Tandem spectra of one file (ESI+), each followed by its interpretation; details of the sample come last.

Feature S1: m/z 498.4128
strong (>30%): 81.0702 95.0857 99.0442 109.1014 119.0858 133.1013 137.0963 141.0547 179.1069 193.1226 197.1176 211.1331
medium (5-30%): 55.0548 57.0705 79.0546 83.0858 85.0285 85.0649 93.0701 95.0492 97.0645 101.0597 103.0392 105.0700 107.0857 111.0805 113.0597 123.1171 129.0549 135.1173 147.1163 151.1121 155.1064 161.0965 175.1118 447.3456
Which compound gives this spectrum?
Best ion formula, uncertain: C29H56NO5+. This ion alone may not settle the call. Estimated probability 0.51. Eluted at 5.7 min.
Annotated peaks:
- 211.1331 = C12H19O3+
- 197.1176 = C11H17O3+
- 193.1226 = C12H17O2+
- 179.1069 = C11H15O2+
- 175.1118 = C12H15O+
- 161.0965 = C11H13O+
- 155.1064 = C9H15O2+
- 151.1121 = C10H15O+
- 147.1163 = C11H15+
- 141.0547 = C7H9O3+
- 137.0963 = C9H13O+
- 135.1173 = C10H15+
- 133.1013 = C10H13+
- 129.0549 = C6H9O3+
- 123.1171 = C9H15+
- 119.0858 = C9H11+
- 113.0597 = C6H9O2+
- 111.0805 = C7H11O+
- 109.1014 = C8H13+
- 107.0857 = C8H11+
- 105.0700 = C8H9+
- 103.0392 = C4H7O3+
- 101.0597 = C5H9O2+
- 99.0442 = C5H7O2+
- 97.0645 = C6H9O+
- 95.0857 = C7H11+
- 95.0492 = C6H7O+
- 93.0701 = C7H9+
- 85.0649 = C5H9O+
- 85.0285 = C4H5O2+
- 83.0858 = C6H11+
- 81.0702 = C6H9+
- 79.0546 = C6H7+
- 57.0705 = C4H9+
- 55.0548 = C4H7+

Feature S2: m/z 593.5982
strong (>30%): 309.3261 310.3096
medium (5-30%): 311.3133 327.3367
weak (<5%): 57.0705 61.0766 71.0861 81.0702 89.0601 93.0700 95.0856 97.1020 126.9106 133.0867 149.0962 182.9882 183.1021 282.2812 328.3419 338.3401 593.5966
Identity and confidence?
[M+H]+ of C38H76N2O2; probably CCCCCCCCCCCCCCCCCC(=O)NCCNC(=O)CCCCCCCCCCCCCCCCC or a near isomer. Estimated probability 0.75. Eluted at 5.7 min.
Annotated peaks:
- 593.5966 = C38H77N2O2+ precursor
- 327.3367 = C20H43N2O+
- 310.3096 = C20H40NO+
- 309.3261 = C20H41N2+
Ranked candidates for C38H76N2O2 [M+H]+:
- 75% CCCCCCCCCCCCCCCCCC(=O)NCCNC(=O)CCCCCCCCCCCCCCCCC
- 25% other

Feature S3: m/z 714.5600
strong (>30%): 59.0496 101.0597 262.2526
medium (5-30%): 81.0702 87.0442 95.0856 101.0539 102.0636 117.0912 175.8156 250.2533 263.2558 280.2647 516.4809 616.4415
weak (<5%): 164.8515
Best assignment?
Low-mass fragments fit 95.0856 C7H11+, 87.0442 C4H7O2+, 81.0702 C6H9+, 59.0496 C3H7O+. Eluted at 5.7 min.

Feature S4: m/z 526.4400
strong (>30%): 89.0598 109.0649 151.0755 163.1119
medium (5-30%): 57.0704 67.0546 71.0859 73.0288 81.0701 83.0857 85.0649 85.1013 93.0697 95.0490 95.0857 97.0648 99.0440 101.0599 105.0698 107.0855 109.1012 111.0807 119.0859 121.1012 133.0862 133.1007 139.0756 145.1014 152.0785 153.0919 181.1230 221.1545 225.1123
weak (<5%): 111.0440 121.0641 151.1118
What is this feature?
Low-mass fragments fit 145.1014 C11H13+, 133.1007 C10H13+, 119.0859 C9H11+, 109.1012 C8H13+, 107.0855 C8H11+, 105.0698 C8H9+, 95.0857 C7H11+, 93.0697 C7H9+, 89.0598 C4H9O2+, 85.1013 C6H13+, 83.0857 C6H11+, 81.0701 C6H9+, 73.0288 C3H5O2+, 71.0859 C5H11+, 67.0546 C5H7+, 57.0704 C4H9+. Possible markers: 89.0598 (polyethylene glycol unit). Eluted at 5.7 min.

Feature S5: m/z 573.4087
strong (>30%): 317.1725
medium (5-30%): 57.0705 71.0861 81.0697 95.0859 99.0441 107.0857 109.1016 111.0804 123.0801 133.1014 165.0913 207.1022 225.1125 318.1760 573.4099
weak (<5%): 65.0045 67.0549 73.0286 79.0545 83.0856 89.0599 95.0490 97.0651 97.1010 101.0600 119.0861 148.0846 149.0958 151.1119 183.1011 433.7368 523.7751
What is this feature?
Low-mass fragments fit 133.1014 C10H13+, 109.1016 C8H13+, 107.0857 C8H11+, 95.0859 C7H11+, 81.0697 C6H9+, 71.0861 C5H11+, 57.0705 C4H9+. Eluted at 5.8 min.

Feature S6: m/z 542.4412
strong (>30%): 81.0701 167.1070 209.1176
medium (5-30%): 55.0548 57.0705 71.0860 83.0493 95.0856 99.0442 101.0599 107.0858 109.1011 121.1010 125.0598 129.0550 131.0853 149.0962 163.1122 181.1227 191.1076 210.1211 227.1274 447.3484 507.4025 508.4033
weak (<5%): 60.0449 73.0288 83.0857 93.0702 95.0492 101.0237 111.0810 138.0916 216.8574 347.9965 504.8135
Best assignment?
Likely formula C31H56O6 ([M+NH4]+, ion C31H60NO6+). This scan alone may not settle the call. Estimated probability 0.75. Eluted at 5.8 min.
Annotated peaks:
- 507.4025 = C31H55O5+ (loss of H2O + NH3)
- 447.3484 = C28H47O4+ (loss of C3H13NO2)
- 227.1274 = C12H19O4+
- 209.1176 = C12H17O3+
- 191.1076 = C12H15O2+
- 181.1227 = C11H17O2+
- 167.1070 = C10H15O2+
- 163.1122 = C11H15O+
- 149.0962 = C10H13O+
- 131.0853 = C10H11+
- 129.0550 = C6H9O3+
- 125.0598 = C7H9O2+
- 111.0810 = C7H11O+
- 109.1011 = C8H13+
- 107.0858 = C8H11+
- 101.0599 = C5H9O2+
- 101.0237 = C4H5O3+
- 99.0442 = C5H7O2+
- 95.0856 = C7H11+
- 95.0492 = C6H7O+
- 93.0702 = C7H9+
- 83.0493 = C5H7O+
- 81.0701 = C6H9+
- 71.0860 = C5H11+
- 57.0705 = C4H9+
- 55.0548 = C4H7+

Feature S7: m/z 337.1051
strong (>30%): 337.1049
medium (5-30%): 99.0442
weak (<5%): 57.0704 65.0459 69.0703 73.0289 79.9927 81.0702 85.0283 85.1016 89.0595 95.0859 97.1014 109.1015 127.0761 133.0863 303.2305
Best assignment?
Best ion formula, uncertain: C18H18NaO5+. This scan alone may not settle the call. Estimated probability 0.77. Eluted at 5.8 min.
Annotated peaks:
- 337.1049 = C18H18NaO5+ precursor
- 127.0761 = C7H11O2+
- 109.1015 = C8H13+
- 99.0442 = C5H7O2+
- 97.1014 = C7H13+
- 95.0859 = C7H11+
- 85.1016 = C6H13+
- 85.0283 = C4H5O2+
- 81.0702 = C6H9+
- 73.0289 = C3H5O2+
- 69.0703 = C5H9+
- 57.0704 = C4H9+

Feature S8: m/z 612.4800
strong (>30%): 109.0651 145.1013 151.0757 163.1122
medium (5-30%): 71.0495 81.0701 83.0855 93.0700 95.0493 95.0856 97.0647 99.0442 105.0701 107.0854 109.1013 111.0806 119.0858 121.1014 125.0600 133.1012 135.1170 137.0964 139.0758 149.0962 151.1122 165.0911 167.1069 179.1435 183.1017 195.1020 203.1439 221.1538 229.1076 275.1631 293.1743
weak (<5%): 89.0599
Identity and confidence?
Likely formula C35H62O7 ([M+NH4]+, ion C35H66NO7+). This scan alone may not settle the call. Estimated probability 0.72. Eluted at 5.8 min.
Annotated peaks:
- 293.1743 = C17H25O4+
- 275.1631 = C17H23O3+
- 229.1076 = C11H17O5+
- 221.1538 = C14H21O2+
- 203.1439 = C14H19O+
- 195.1020 = C11H15O3+
- 183.1017 = C10H15O3+
- 179.1435 = C12H19O+
- 167.1069 = C10H15O2+
- 165.0911 = C10H13O2+
- 163.1122 = C11H15O+
- 151.1122 = C10H15O+
- 151.0757 = C9H11O2+
- 149.0962 = C10H13O+
- 145.1013 = C11H13+
- 139.0758 = C8H11O2+
- 137.0964 = C9H13O+
- 135.1170 = C10H15+
- 133.1012 = C10H13+
- 125.0600 = C7H9O2+
- 119.0858 = C9H11+
- 111.0806 = C7H11O+
- 109.1013 = C8H13+
- 109.0651 = C7H9O+
- 107.0854 = C8H11+
- 105.0701 = C8H9+
- 99.0442 = C5H7O2+
- 97.0647 = C6H9O+
- 95.0856 = C7H11+
- 95.0493 = C6H7O+
- 93.0700 = C7H9+
- 83.0855 = C6H11+
- 81.0701 = C6H9+
- 71.0495 = C4H7O+

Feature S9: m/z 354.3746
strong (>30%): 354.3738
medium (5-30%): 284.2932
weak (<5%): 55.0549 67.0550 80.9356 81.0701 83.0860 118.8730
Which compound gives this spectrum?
Ion formula C23H48NO+; adduct and structure open. This scan alone may not settle the call. Eluted at 5.8 min.

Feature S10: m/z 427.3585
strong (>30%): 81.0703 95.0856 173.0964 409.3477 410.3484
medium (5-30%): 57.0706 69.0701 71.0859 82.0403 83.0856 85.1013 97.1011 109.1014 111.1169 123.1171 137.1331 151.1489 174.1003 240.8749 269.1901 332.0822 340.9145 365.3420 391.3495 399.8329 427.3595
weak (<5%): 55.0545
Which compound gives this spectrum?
Likely formula C29H46O2 ([M+H]+, ion C29H47O2+). Class: Steroids and steroid derivatives. Estimated probability 0.85. Eluted at 5.8 min.
Annotated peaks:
- 427.3595 = C29H47O2+ precursor
- 409.3477 = C29H45O+ (loss of H2O)
- 269.1901 = C19H25O+
- 173.0964 = C12H13O+
- 151.1489 = C11H19+
- 137.1331 = C10H17+
- 123.1171 = C9H15+
- 111.1169 = C8H15+
- 109.1014 = C8H13+
- 97.1011 = C7H13+
- 95.0856 = C7H11+
- 85.1013 = C6H13+
- 83.0856 = C6H11+
- 81.0703 = C6H9+
- 71.0859 = C5H11+
- 69.0701 = C5H9+
- 57.0706 = C4H9+
- 55.0545 = C4H7+

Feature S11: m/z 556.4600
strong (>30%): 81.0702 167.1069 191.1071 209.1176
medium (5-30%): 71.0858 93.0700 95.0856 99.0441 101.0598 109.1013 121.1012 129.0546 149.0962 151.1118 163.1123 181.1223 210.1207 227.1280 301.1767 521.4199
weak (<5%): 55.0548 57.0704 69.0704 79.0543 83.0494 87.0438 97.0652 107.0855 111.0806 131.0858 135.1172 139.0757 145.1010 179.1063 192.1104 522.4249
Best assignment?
Likely formula C32H58O6 ([M+NH4]+, ion C32H62NO6+). Estimated probability 0.82. Eluted at 5.9 min.
Annotated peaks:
- 521.4199 = C32H57O5+ (loss of H2O + NH3)
- 227.1280 = C12H19O4+
- 209.1176 = C12H17O3+
- 191.1071 = C12H15O2+
- 181.1223 = C11H17O2+
- 179.1063 = C11H15O2+
- 167.1069 = C10H15O2+
- 163.1123 = C11H15O+
- 151.1118 = C10H15O+
- 149.0962 = C10H13O+
- 139.0757 = C8H11O2+
- 135.1172 = C10H15+
- 131.0858 = C10H11+
- 129.0546 = C6H9O3+
- 111.0806 = C7H11O+
- 109.1013 = C8H13+
- 107.0855 = C8H11+
- 101.0598 = C5H9O2+
- 99.0441 = C5H7O2+
- 95.0856 = C7H11+
- 93.0700 = C7H9+
- 87.0438 = C4H7O2+
- 83.0494 = C5H7O+
- 81.0702 = C6H9+
- 71.0858 = C5H11+
- 69.0704 = C5H9+
- 57.0704 = C4H9+

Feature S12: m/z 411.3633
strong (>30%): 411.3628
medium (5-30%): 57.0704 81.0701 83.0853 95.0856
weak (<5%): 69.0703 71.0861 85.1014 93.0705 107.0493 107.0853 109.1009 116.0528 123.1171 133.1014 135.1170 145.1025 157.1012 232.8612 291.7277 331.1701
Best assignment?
Likely formula C29H46O ([M+H]+, ion C29H47O+). Estimated probability 0.78. Eluted at 5.9 min.
Annotated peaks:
- 411.3628 = C29H47O+ precursor
- 157.1012 = C12H13+
- 145.1025 = C11H13+
- 135.1170 = C10H15+
- 133.1014 = C10H13+
- 123.1171 = C9H15+
- 109.1009 = C8H13+
- 107.0853 = C8H11+
- 107.0493 = C7H7O+
- 95.0856 = C7H11+
- 93.0705 = C7H9+
- 85.1014 = C6H13+
- 83.0853 = C6H11+
- 81.0701 = C6H9+
- 71.0861 = C5H11+
- 69.0703 = C5H9+
- 57.0704 = C4H9+
Ranked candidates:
- 32% Stigmasta-3,5-dien-7-one, CCC(CCC(C)C1CCC2C3C(=O)C=C4C=CCCC4(C)C3CCC12C)C(C)C as [M+H]+
- 6% CCC(CCC(C)C1CCC2C3C(=O)C=C4CC(O)CCC4(C)C3CCC12C)C(C)C as [M+H-H2O]+
- 4% Stigmasta-4,6-dien-3-one, CCC(CCC(C)C1CCC2C3C=CC4=CC(=O)CCC4(C)C3CCC12C)C(C)C as [M+H]+
- 58% other

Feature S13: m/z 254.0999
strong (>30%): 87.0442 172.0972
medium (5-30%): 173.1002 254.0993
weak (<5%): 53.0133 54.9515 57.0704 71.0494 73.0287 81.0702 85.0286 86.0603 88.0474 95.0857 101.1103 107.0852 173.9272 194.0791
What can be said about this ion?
Tentatively 2-[acetyl(2-acetyloxyethyl)amino]ethyl acetate, CC(=O)OCCN(CCOC(C)=O)C(C)=O (C10H17NO5, [M+Na]+). Estimated probability 0.64. Eluted at 6.0 min.
Annotated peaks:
- 254.0993 = C10H17NNaO5+ precursor
- 194.0791 = C8H13NNaO3+ (loss of C2H4O2)
- 172.0972 = C8H14NO3+ (loss of C2H3NaO2)
- 87.0442 = C4H7O2+
Ranked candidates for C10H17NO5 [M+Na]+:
- 64% 2-[acetyl(2-acetyloxyethyl)amino]ethyl acetate, CC(=O)OCCN(CCOC(C)=O)C(C)=O
- 36% other

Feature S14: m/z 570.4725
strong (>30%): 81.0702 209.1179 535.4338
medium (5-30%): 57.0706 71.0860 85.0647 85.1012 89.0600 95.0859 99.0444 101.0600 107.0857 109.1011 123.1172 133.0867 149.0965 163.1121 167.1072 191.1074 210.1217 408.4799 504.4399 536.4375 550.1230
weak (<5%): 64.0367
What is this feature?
Best ion formula, uncertain: C33H64NO6+. Eluted at 6.0 min.
Annotated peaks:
- 535.4338 = C33H59O5+ (loss of H2O + NH3)
- 209.1179 = C12H17O3+
- 191.1074 = C12H15O2+
- 167.1072 = C10H15O2+
- 163.1121 = C11H15O+
- 149.0965 = C10H13O+
- 123.1172 = C9H15+
- 109.1011 = C8H13+
- 107.0857 = C8H11+
- 101.0600 = C5H9O2+
- 99.0444 = C5H7O2+
- 95.0859 = C7H11+
- 85.1012 = C6H13+
- 85.0647 = C5H9O+
- 81.0702 = C6H9+
- 71.0860 = C5H11+
- 57.0706 = C4H9+

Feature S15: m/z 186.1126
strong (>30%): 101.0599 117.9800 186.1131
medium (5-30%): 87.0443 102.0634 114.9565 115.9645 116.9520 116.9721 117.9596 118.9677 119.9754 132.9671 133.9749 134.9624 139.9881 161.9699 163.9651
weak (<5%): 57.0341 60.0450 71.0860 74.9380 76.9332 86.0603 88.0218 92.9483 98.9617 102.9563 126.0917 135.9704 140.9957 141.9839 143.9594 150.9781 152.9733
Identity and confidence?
Best ion formula, uncertain: C9H16NO3+. Some main peaks are unassigned, so the spectrum may be mixed. Eluted at 6.1 min.

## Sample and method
Species: Homo sapiens
Mass spectrometer: Q Exactive
Study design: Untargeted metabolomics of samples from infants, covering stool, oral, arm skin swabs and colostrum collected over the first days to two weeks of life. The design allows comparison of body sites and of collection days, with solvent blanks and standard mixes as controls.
Time: day 2
Material: arm skin swab
Extract: ethanol-water (9:1)
Method: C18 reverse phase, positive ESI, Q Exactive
Tags: SEED, untargeted metabolomics, fecal
